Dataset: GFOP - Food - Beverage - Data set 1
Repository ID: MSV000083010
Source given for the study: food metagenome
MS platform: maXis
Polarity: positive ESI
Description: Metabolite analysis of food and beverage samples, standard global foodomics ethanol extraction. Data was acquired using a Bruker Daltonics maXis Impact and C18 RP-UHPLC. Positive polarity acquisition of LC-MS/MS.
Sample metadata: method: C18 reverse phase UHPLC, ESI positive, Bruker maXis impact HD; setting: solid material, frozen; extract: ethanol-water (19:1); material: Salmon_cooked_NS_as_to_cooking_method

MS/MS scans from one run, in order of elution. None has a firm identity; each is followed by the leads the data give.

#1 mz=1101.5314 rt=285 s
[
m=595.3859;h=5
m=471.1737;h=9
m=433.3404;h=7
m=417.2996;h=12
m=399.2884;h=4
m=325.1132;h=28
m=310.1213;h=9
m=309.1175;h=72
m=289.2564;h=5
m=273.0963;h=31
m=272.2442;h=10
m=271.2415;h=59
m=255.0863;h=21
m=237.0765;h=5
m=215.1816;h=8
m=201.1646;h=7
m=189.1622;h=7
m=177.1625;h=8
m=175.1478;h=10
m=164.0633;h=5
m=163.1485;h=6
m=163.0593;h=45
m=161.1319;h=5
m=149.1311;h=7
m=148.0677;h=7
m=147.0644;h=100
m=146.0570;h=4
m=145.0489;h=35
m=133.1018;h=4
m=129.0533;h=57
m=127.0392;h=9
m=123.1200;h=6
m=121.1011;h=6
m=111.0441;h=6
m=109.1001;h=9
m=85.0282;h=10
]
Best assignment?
[M+H]+ of C50H84O26; a weak lead is C=CC(C)(CCC=C(C)CCC=C(C)CCC=C(C)COC1OC(COC2OC(C)C(O)C(O)C2O)C(O)C(O)C1OC1OC(CO)C(O)C(O)C1O)OC1OC(CO)C(OC2OC(CO)C(O)C(O)C2O)C(O)C1O or something close to it. Class: Prenol lipids. Confidence 0.53.
Fragment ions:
85.0282: C4H5O2+
109.1001: C8H13+
111.0441: C6H7O2+
121.1011: C9H13+
127.0392: C6H7O3+
133.1018: C10H13+
145.0489: C6H9O4+
147.0644: C6H11O4+
161.1319: C12H17+
163.0593: C6H11O5+
163.1485: C12H19+
175.1478: C13H19+
255.0863: C12H15O6+
271.2415: C20H31+
273.0963: C12H17O7+
309.1175: C12H21O9+
325.1132: C12H21O10+
399.2884: C26H39O3+
417.2996: C26H41O4+
471.1737: C36H23O+
Ranked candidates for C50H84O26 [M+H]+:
C=CC(C)(CCC=C(C)CCC=C(C)CCC=C(C)COC1OC(COC2OC(C)C(O)C(O)C2O)C(O)C(O)C1OC1OC(CO)C(O)C(O)C1O)OC1OC(CO)C(O)C(O)C1OC1OC(CO)C(O)C(O)C1O: 0.20
Capsianoside III, C=CC(C)(CCC=C(C)CCC=C(C)CCC=C(C)COC1OC(CO)C(O)C(O)C1OC1OC(COC2OC(C)C(O)C(O)C2O)C(O)C(O)C1O)OC1OC(CO)C(O)C(O)C1OC1OC(CO)C(O)C(O)C1O: 0.17
C=CC(C)(CCC=C(C)CCC=C(C)CCC=C(C)COC1OC(COC2OC(C)C(O)C(O)C2O)C(O)C(O)C1OC1OC(CO)C(O)C(O)C1O)OC1OC(CO)C(OC2OC(CO)C(O)C(O)C2O)C(O)C1O: 0.05
C=CC(C)(CCC=C(C)CCC=C(C)C(O)CC=C(C)COC1OC(COC2OC(C)C(O)C(O)C2O)C(OC2OC(C)C(O)C(O)C2O)C(O)C1O)OC1OC(CO)C(O)C(O)C1OC1OC(CO)C(O)C(O)C1O: 0.04
not listed: 0.54

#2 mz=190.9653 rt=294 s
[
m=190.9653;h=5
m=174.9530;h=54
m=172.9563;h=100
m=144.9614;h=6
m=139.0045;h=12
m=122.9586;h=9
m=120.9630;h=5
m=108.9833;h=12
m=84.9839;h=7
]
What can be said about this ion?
C7H5Cl2O2+; most likely C7H4Cl2O2 as [M+H]+. No structure assigned.

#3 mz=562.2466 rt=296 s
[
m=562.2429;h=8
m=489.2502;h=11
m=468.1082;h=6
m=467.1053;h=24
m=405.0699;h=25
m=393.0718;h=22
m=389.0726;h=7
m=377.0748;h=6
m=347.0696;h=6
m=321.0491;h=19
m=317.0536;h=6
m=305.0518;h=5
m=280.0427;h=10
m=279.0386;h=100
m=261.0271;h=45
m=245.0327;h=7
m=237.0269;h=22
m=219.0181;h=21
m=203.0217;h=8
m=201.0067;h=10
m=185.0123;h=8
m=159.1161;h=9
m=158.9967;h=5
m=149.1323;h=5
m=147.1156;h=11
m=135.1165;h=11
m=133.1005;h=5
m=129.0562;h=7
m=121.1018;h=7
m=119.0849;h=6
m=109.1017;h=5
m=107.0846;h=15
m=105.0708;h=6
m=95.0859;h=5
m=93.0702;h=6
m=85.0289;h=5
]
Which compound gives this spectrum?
Fragments with one fitting formula: 159.1161 C12H15+, 135.1165 C10H15+, 119.0849 C9H11+, 95.0859 C7H11+, 93.0702 C7H9+.

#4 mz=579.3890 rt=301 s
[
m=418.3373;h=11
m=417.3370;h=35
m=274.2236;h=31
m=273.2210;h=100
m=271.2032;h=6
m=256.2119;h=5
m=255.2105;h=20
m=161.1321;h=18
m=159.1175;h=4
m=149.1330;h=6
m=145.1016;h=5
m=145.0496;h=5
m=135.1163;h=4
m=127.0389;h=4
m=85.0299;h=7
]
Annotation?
[M+H]+ of C33H54O8; probably Timosaponin a1, CC1CCC2(OC1)OC1CC3C4CCC5CC(OC6OC(CO)C(O)C(O)C6O)CCC5(C)C4CCC3(C)C1C2C or a near isomer. Confidence 0.71.
Fragment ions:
145.0496: C6H9O4+
145.1016: C11H13+
149.1330: C11H17+
161.1321: C12H17+
255.2105: C19H27+
273.2210: C19H29O+
417.3370: C27H45O3+
Ranked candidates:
Timosaponin a1, CC1CCC2(OC1)OC1CC3C4CCC5CC(OC6OC(CO)C(O)C(O)C6O)CCC5(C)C4CCC3(C)C1C2C as [M+H]+: 0.20
Asparagoside B, CC(CCC1(O)OC2CC3C4CCC5CC(O)CCC5(C)C4CCC3(C)C2C1C)COC1OC(CO)C(O)C(O)C1O as [M+H-H2O]+: 0.07
not listed: 0.73

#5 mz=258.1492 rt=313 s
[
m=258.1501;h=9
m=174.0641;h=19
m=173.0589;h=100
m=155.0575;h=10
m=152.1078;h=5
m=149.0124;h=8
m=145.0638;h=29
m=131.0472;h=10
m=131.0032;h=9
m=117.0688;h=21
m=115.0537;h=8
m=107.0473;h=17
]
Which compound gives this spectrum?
Best ion formula, uncertain: C16H20NO2+. A better scan would help confirm this. Confidence 0.86.
Fragment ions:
115.0537: C9H7+
117.0688: C9H9+
145.0638: C10H9O+
173.0589: C11H9O2+ (loss of C5H11N)
258.1501: C16H20NO2+ precursor

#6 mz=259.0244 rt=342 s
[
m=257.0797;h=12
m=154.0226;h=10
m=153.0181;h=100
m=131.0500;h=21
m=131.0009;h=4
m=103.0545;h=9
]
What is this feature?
Likely metal adduct ion. A better scan would help confirm this. Confidence 0.61.

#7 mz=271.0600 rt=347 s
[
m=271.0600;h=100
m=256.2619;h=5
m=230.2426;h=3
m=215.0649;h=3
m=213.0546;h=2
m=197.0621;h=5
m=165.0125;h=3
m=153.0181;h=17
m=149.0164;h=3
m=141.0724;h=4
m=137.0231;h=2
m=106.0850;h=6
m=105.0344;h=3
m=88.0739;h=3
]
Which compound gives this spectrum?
The ion is C15H11O5+. A better scan would help confirm this.

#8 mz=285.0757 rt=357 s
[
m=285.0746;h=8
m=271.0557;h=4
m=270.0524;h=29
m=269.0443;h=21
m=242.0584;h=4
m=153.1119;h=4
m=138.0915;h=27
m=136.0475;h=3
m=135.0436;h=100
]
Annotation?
C16H13O5+; most likely C16H12O5 as [M+H]+. No structure assigned. Confidence 0.80.
Fragment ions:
135.0436: C8H7O2+
269.0443: C15H9O5+ (loss of CH4)
270.0524: C15H10O5+•
285.0746: C16H13O5+ precursor

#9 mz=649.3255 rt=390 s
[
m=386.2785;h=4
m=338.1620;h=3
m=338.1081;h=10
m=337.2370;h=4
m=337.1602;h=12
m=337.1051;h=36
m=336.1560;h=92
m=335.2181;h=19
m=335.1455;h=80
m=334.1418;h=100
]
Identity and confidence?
Best ion formula, uncertain: C38H46N2NaO6+. Confidence 0.83.
Fragment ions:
334.1418: C19H21NNaO3+
335.1455: C16H24NaO6+
336.1560: C19H23NNaO3+
337.1051: C18H18NaO5+

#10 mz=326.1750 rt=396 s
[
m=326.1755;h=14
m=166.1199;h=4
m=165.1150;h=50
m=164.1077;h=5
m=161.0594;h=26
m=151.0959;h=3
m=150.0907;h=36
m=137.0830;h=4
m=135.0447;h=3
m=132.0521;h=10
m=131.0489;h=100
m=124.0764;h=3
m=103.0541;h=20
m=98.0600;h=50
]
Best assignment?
Likely O=C(C=CC=CCCC=Cc1ccc2c(c1)OCO2)N1CCCC1 (C20H23NO3, [M+H]+). Class: Benzodioxoles. Confidence 0.70.
Fragment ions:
98.0600: C5H8NO+ from *C(=O)N1CCCC1
103.0541: C8H7+
131.0489: C9H7O+
150.0907: C9H12NO+ from *C=CC=CC(=O)N1CCCC1
161.0594: C10H9O2+ from *CC=Cc1ccc2c(c1)OCO2
164.1077: C10H14NO+ from *CC=CC=CC(=O)N1CCCC1
165.1150: C10H15NO+•
326.1755: C20H24NO3+ precursor
Ranked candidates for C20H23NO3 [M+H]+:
O=C(C=CC=CCCC=Cc1ccc2c(c1)OCO2)N1CCCC1: 0.70
not listed: 0.30

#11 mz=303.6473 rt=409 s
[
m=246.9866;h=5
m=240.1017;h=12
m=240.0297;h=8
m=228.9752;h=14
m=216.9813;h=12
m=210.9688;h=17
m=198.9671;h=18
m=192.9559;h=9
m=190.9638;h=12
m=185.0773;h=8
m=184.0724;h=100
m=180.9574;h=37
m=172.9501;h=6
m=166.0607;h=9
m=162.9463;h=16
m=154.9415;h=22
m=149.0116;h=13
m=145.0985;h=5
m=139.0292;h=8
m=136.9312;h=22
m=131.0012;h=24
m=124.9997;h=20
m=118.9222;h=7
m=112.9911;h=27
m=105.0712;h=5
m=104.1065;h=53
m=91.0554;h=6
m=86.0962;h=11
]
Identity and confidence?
Fragments with one fitting formula: 86.0962 C5H12N+.

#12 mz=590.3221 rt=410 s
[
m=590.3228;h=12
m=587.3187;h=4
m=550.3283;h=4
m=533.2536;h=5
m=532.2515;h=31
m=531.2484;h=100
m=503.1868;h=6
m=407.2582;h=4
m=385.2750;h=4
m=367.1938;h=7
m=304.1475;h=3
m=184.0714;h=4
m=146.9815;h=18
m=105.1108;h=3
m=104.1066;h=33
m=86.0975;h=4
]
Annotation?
A weak lead: LPC 22:6, C30H50NO7P, [M+Na]+. Confidence 0.62.
Fragment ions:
104.1066: C5H14NO+
146.9815: C2H5NaO4P+
531.2484: C27H41NaO7P+ (loss of C3H9N)
550.3283: C30H49NO6P+ (loss of HNaO)

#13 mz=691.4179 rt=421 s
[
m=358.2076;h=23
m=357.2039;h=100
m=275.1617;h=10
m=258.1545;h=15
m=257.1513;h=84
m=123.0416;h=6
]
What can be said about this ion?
Best ion formula, uncertain: C40H60NaO8+. Class: Prenol lipids. Confidence 0.82.
Fragment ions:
123.0416: C5H8NaO2+
257.1513: C15H22NaO2+
275.1617: C15H24NaO3+
357.2039: C20H30NaO4+

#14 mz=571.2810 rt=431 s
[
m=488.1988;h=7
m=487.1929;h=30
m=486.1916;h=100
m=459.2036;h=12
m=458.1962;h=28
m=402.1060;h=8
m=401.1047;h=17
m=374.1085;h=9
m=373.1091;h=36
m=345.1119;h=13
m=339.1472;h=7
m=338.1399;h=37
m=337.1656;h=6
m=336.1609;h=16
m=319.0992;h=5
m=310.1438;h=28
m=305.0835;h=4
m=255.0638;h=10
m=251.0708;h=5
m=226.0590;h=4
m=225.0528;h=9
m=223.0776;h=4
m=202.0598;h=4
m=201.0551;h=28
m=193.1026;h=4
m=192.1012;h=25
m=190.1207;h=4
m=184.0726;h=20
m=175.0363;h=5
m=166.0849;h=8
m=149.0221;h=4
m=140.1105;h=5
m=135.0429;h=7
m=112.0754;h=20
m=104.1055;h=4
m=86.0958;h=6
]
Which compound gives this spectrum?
[M+H]+ of C34H38N2O6; a weak lead is O=C(C1C=CC(c2ccc3c(c2)OCO3)C(C=Cc2ccc3c(c2)OCO3)C1C(=O)N1CCCCC1)N1CCCCC1 or something close to it. Class: Benzodioxoles. Confidence 0.51.
Fragment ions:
86.0958: C5H12N+
112.0754: C6H10NO+
135.0429: C8H7O2+
184.0726: C9H12O4+•
192.1012: C11H14NO2+
201.0551: C12H9O3+
251.0708: C16H11O3+
255.0638: C15H11O4+
310.1438: C19H20NO3+
336.1609: C24H20N2+•
338.1399: C23H18N2O+•
339.1472: C23H19N2O+
345.1119: C22H17O4+
458.1962: C28H28NO5+
459.2036: C28H29NO5+•
486.1916: C29H28NO6+ (loss of C5H11N)
Ranked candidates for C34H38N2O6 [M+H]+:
O=C(C1C=CC(c2ccc3c(c2)OCO3)C(C=Cc2ccc3c(c2)OCO3)C1C(=O)N1CCCCC1)N1CCCCC1: 0.29
O=C(C1C=CC(c2ccc3c(c2)OCO3)C(C(=O)N2CCCCC2)C1C=Cc1ccc2c(c1)OCO2)N1CCCCC1: 0.13
Pipercyclobutanamide A(rel), O=C(C=CC1C(C=Cc2ccc3c(c2)OCO3)C(C(=O)N2CCCCC2)C1c1ccc2c(c1)OCO2)N1CCCCC1: 0.05
O=C(C=CC1C(c2ccc3c(c2)OCO3)C=CC(C(=O)N2CCCCC2)C1c1ccc2c(c1)OCO2)N1CCCCC1: 0.05
O=C(C1C(C=Cc2ccc3c(c2)OCO3)C(C=Cc2ccc3c(c2)OCO3)C1C(=O)N1CCCCC1)N1CCCCC1: 0.03
not listed: 0.45

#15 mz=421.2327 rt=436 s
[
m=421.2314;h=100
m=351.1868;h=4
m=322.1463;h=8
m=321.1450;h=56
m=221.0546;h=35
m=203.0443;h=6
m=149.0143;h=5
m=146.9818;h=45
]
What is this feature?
C18H39NaO7P+; most likely C18H39O7P as [M+Na]+. No structure assigned. Class: Organic phosphoric acids and derivatives. Confidence 0.99.
Fragment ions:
146.9818: C2H5NaO4P+
203.0443: C6H13NaO4P+
221.0546: C6H15NaO5P+
421.2314: C18H39NaO7P+ precursor
Ranked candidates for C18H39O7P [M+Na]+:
Tri(butoxyethyl)phosphate, CCCCOCCOP(=O)(OCCOCCCC)OCCOCCCC: 0.17
not listed: 0.83

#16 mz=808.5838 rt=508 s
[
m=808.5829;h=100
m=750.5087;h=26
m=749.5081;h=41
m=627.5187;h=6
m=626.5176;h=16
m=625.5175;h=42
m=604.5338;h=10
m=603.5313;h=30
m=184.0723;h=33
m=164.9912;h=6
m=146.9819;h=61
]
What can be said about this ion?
C44H84NNaO8P+; most likely C44H84NO8P as [M+Na]+. No structure assigned. Class: Glycerophospholipids. Confidence 0.70.
Fragment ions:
146.9819: C2H5NaO4P+
164.9912: C2H7NaO5P+
749.5081: C41H75NaO8P+ (loss of C3H9N)
808.5829: C44H84NNaO8P+ precursor
